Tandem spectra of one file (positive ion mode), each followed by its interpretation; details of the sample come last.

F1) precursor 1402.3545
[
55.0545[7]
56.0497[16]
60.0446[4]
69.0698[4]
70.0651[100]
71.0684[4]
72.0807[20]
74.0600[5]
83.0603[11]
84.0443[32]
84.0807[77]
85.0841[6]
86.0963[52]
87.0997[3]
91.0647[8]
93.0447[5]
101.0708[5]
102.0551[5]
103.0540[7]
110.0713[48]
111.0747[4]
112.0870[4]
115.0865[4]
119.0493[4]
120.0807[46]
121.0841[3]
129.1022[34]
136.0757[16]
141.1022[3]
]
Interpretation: By mass alone: 129.1022 C6H13N2O+, 110.0713 C5H8N3+, 103.0540 C8H7+, 101.0708 C4H9N2O+, 93.0447 C5H5N2+, 86.0963 C5H12N+, 84.0807 C5H10N+, 84.0443 C4H6NO+, 83.0603 C4H7N2+, 74.0600 C3H8NO+, 72.0807 C4H10N+, 70.0651 C4H8N+, 56.0497 C3H6N+, 55.0545 C4H7+. Elutes at 311 s.

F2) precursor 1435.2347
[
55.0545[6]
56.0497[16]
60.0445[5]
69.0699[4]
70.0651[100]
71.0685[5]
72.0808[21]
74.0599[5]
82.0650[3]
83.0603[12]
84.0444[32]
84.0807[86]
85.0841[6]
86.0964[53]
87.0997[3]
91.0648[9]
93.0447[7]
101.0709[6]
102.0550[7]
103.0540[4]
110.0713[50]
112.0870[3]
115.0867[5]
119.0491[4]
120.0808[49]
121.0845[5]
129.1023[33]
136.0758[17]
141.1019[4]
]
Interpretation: By mass alone: 129.1023 C6H13N2O+, 115.0867 C5H11N2O+, 110.0713 C5H8N3+, 102.0550 C4H8NO2+, 101.0709 C4H9N2O+, 93.0447 C5H5N2+, 86.0964 C5H12N+, 84.0807 C5H10N+, 84.0444 C4H6NO+, 83.0603 C4H7N2+, 72.0808 C4H10N+, 70.0651 C4H8N+, 56.0497 C3H6N+, 55.0545 C4H7+. Elutes at 312 s.

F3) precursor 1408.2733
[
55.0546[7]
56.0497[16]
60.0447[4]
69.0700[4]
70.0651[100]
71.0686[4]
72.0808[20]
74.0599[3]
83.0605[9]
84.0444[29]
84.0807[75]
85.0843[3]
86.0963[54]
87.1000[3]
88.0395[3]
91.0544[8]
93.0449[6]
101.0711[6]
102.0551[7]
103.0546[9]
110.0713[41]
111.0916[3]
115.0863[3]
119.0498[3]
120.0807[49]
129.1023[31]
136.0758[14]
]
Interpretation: By mass alone: 129.1023 C6H13N2O+, 110.0713 C5H8N3+, 103.0546 C8H7+, 102.0551 C4H8NO2+, 101.0711 C4H9N2O+, 93.0449 C5H5N2+, 91.0544 C7H7+, 86.0963 C5H12N+, 84.0807 C5H10N+, 84.0444 C4H6NO+, 83.0605 C4H7N2+, 72.0808 C4H10N+, 70.0651 C4H8N+, 56.0497 C3H6N+, 55.0546 C4H7+. Elutes at 312 s.

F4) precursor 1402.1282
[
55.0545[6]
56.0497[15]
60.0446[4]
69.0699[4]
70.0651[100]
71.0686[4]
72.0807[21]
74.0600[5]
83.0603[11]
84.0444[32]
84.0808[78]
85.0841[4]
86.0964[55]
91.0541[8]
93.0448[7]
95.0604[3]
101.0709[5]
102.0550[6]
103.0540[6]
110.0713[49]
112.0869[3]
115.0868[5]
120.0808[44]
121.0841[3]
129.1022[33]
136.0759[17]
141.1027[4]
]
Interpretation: By mass alone: 129.1022 C6H13N2O+, 110.0713 C5H8N3+, 103.0540 C8H7+, 102.0550 C4H8NO2+, 101.0709 C4H9N2O+, 93.0448 C5H5N2+, 91.0541 C7H7+, 86.0964 C5H12N+, 84.0808 C5H10N+, 84.0444 C4H6NO+, 83.0603 C4H7N2+, 72.0807 C4H10N+, 70.0651 C4H8N+, 56.0497 C3H6N+, 55.0545 C4H7+. Elutes at 312 s.

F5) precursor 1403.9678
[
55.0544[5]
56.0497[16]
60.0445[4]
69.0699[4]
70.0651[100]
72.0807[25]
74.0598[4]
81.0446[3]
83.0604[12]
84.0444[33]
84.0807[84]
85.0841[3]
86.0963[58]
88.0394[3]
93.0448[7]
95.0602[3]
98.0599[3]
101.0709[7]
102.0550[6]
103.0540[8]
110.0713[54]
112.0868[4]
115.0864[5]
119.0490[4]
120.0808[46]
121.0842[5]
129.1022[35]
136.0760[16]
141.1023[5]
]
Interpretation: By mass alone: 141.1023 C7H13N2O+, 129.1022 C6H13N2O+, 115.0864 C5H11N2O+, 110.0713 C5H8N3+, 103.0540 C8H7+, 102.0550 C4H8NO2+, 101.0709 C4H9N2O+, 93.0448 C5H5N2+, 86.0963 C5H12N+, 84.0807 C5H10N+, 84.0444 C4H6NO+, 83.0604 C4H7N2+, 72.0807 C4H10N+, 70.0651 C4H8N+, 56.0497 C3H6N+, 55.0544 C4H7+. Elutes at 312 s.

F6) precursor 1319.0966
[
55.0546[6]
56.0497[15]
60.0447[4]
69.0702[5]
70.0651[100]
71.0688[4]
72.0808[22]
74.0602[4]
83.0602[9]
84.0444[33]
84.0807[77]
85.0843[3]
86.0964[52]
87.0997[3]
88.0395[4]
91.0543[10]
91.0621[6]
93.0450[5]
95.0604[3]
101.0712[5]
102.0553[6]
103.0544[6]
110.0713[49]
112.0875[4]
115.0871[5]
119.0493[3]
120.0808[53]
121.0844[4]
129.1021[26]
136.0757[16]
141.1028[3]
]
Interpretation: By mass alone: 129.1021 C6H13N2O+, 110.0713 C5H8N3+, 103.0544 C8H7+, 102.0553 C4H8NO2+, 101.0712 C4H9N2O+, 93.0450 C5H5N2+, 91.0543 C7H7+, 86.0964 C5H12N+, 84.0807 C5H10N+, 84.0444 C4H6NO+, 83.0602 C4H7N2+, 72.0808 C4H10N+, 70.0651 C4H8N+, 69.0702 C5H9+, 56.0497 C3H6N+, 55.0546 C4H7+. Elutes at 313 s.

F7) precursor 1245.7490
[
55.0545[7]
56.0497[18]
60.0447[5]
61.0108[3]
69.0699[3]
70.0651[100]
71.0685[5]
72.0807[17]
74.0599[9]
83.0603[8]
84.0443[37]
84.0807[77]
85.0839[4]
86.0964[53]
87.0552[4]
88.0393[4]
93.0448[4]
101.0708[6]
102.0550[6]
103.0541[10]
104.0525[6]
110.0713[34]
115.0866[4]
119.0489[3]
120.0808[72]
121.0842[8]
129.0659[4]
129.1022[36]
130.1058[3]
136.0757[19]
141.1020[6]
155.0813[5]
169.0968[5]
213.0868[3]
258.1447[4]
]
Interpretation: By mass alone: 141.1020 C7H13N2O+, 129.1022 C6H13N2O+, 110.0713 C5H8N3+, 103.0541 C8H7+, 102.0550 C4H8NO2+, 101.0708 C4H9N2O+, 86.0964 C5H12N+, 84.0807 C5H10N+, 84.0443 C4H6NO+, 83.0603 C4H7N2+, 74.0599 C3H8NO+, 72.0807 C4H10N+, 70.0651 C4H8N+, 60.0447 C2H6NO+, 56.0497 C3H6N+, 55.0545 C4H7+. Elutes at 313 s.

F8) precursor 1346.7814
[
55.0544[7] C4H7+
56.0497[19] C3H6N+
60.0445[4] C2H6NO+
69.0698[4]
70.0651[100] C4H8N+
71.0684[3]
72.0807[22] C4H10N+
74.0600[4]
82.0649[3]
83.0603[13] C4H7N2+
84.0443[33] C4H6NO+
84.0807[79] C5H10N+
85.0838[5]
86.0963[54] C5H12N+
91.0541[8] C7H7+
93.0446[6] C5H5N2+
95.0602[3]
101.0710[6] C4H9N2O+
102.0548[7] C4H8NO2+
103.0542[9] C8H7+
110.0713[50] C5H8N3+
111.0916[3]
112.0868[3]
115.0870[5] C5H11N2O+
119.0491[3]
120.0807[53]
121.0843[4]
129.1022[31] C6H13N2O+
136.0759[16]
]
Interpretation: Tentative composition C61H109KN15O16+. Another ion of the same compound would help confirm this. Elutes at 313 s.

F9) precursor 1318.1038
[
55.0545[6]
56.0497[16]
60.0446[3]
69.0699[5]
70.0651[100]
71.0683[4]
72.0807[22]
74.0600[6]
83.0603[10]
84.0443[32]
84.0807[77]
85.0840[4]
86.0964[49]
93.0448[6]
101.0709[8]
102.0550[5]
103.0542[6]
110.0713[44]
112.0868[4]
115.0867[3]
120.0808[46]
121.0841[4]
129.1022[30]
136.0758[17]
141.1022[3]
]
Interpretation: By mass alone: 129.1022 C6H13N2O+, 110.0713 C5H8N3+, 103.0542 C8H7+, 102.0550 C4H8NO2+, 101.0709 C4H9N2O+, 93.0448 C5H5N2+, 86.0964 C5H12N+, 84.0807 C5H10N+, 84.0443 C4H6NO+, 83.0603 C4H7N2+, 74.0600 C3H8NO+, 72.0807 C4H10N+, 70.0651 C4H8N+, 69.0699 C5H9+, 56.0497 C3H6N+, 55.0545 C4H7+. Elutes at 314 s.

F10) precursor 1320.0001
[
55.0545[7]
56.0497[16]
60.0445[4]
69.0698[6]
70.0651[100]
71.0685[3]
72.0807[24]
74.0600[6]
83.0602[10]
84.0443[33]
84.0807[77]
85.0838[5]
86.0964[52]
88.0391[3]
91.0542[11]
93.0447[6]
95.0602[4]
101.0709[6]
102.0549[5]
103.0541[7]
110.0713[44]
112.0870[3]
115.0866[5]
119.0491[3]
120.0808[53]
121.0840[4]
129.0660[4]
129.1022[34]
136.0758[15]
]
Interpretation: By mass alone: 129.1022 C6H13N2O+, 115.0866 C5H11N2O+, 110.0713 C5H8N3+, 103.0541 C8H7+, 102.0549 C4H8NO2+, 101.0709 C4H9N2O+, 93.0447 C5H5N2+, 91.0542 C7H7+, 86.0964 C5H12N+, 84.0807 C5H10N+, 84.0443 C4H6NO+, 83.0602 C4H7N2+, 74.0600 C3H8NO+, 72.0807 C4H10N+, 70.0651 C4H8N+, 69.0698 C5H9+, 56.0497 C3H6N+, 55.0545 C4H7+. Elutes at 314 s.

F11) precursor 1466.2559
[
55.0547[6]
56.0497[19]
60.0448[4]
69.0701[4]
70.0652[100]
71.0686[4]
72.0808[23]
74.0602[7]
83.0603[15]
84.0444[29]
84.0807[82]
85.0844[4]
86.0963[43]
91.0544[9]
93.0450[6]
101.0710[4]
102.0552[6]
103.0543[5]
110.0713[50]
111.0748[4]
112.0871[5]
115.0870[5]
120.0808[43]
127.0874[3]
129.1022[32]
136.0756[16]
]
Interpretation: By mass alone: 129.1022 C6H13N2O+, 110.0713 C5H8N3+, 103.0543 C8H7+, 102.0552 C4H8NO2+, 93.0450 C5H5N2+, 91.0544 C7H7+, 86.0963 C5H12N+, 84.0807 C5H10N+, 84.0444 C4H6NO+, 83.0603 C4H7N2+, 74.0602 C3H8NO+, 72.0808 C4H10N+, 70.0652 C4H8N+, 56.0497 C3H6N+, 55.0547 C4H7+. Elutes at 314 s.

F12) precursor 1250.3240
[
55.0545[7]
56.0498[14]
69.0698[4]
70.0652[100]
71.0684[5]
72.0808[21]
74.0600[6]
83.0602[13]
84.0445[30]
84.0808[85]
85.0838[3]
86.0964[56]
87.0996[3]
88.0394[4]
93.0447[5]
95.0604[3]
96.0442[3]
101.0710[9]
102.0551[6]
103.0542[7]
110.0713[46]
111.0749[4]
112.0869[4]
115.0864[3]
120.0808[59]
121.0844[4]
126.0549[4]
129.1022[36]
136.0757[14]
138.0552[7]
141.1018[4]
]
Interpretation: By mass alone: 138.0552 C7H8NO2+, 129.1022 C6H13N2O+, 110.0713 C5H8N3+, 103.0542 C8H7+, 102.0551 C4H8NO2+, 101.0710 C4H9N2O+, 86.0964 C5H12N+, 84.0808 C5H10N+, 84.0445 C4H6NO+, 83.0602 C4H7N2+, 74.0600 C3H8NO+, 72.0808 C4H10N+, 70.0652 C4H8N+, 56.0498 C3H6N+, 55.0545 C4H7+. Elutes at 315 s.

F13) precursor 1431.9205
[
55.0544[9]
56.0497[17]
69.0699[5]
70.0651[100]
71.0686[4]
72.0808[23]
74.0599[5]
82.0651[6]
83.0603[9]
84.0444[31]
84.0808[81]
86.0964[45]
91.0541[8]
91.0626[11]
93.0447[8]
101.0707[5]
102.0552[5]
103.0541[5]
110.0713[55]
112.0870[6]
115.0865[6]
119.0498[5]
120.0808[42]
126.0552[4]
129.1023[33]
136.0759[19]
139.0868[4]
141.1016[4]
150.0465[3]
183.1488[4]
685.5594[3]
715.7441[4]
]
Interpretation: By mass alone: 129.1023 C6H13N2O+, 115.0865 C5H11N2O+, 112.0870 C5H10N3+, 110.0713 C5H8N3+, 103.0541 C8H7+, 93.0447 C5H5N2+, 91.0541 C7H7+, 86.0964 C5H12N+, 84.0808 C5H10N+, 84.0444 C4H6NO+, 83.0603 C4H7N2+, 82.0651 C5H8N+, 72.0808 C4H10N+, 70.0651 C4H8N+, 69.0699 C5H9+, 56.0497 C3H6N+, 55.0544 C4H7+. Elutes at 315 s.

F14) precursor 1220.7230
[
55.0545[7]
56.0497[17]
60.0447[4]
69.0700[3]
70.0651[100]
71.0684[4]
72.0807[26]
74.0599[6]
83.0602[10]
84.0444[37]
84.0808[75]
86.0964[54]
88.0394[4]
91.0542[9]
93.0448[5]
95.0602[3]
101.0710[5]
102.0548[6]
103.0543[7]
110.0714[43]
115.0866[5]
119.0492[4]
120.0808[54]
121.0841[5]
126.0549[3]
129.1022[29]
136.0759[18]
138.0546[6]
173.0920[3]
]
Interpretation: By mass alone: 138.0546 C7H8NO2+, 129.1022 C6H13N2O+, 110.0714 C5H8N3+, 103.0543 C8H7+, 102.0548 C4H8NO2+, 101.0710 C4H9N2O+, 91.0542 C7H7+, 86.0964 C5H12N+, 84.0808 C5H10N+, 84.0444 C4H6NO+, 83.0602 C4H7N2+, 74.0599 C3H8NO+, 72.0807 C4H10N+, 70.0651 C4H8N+, 56.0497 C3H6N+, 55.0545 C4H7+. Elutes at 315 s.

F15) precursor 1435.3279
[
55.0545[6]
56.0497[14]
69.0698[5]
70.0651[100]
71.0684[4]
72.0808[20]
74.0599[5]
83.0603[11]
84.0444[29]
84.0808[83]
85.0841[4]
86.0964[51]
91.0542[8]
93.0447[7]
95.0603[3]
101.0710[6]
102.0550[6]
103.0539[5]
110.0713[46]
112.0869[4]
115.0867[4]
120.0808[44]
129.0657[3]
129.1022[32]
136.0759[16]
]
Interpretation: By mass alone: 129.1022 C6H13N2O+, 110.0713 C5H8N3+, 103.0539 C8H7+, 102.0550 C4H8NO2+, 101.0710 C4H9N2O+, 93.0447 C5H5N2+, 91.0542 C7H7+, 86.0964 C5H12N+, 84.0808 C5H10N+, 84.0444 C4H6NO+, 83.0603 C4H7N2+, 74.0599 C3H8NO+, 72.0808 C4H10N+, 70.0651 C4H8N+, 69.0698 C5H9+, 56.0497 C3H6N+, 55.0545 C4H7+. Elutes at 315 s.

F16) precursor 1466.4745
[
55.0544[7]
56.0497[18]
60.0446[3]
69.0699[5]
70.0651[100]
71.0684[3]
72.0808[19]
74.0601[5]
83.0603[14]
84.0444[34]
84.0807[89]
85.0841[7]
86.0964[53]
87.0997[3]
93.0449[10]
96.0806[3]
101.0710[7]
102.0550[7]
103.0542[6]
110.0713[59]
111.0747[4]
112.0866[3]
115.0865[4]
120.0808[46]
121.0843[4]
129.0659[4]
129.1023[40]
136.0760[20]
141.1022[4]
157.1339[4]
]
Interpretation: By mass alone: 129.1023 C6H13N2O+, 110.0713 C5H8N3+, 103.0542 C8H7+, 102.0550 C4H8NO2+, 101.0710 C4H9N2O+, 93.0449 C5H5N2+, 86.0964 C5H12N+, 84.0807 C5H10N+, 84.0444 C4H6NO+, 83.0603 C4H7N2+, 74.0601 C3H8NO+, 72.0808 C4H10N+, 70.0651 C4H8N+, 69.0699 C5H9+, 56.0497 C3H6N+, 55.0544 C4H7+. Elutes at 316 s.

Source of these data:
Organism or sample type: Mus musculus
Acquired on: Q Exactive
Material: blood serum
Extract: 70% methanol
Project: BAAT knockout mouse metabolome
Keywords: Mouse, bile acid, BAAT
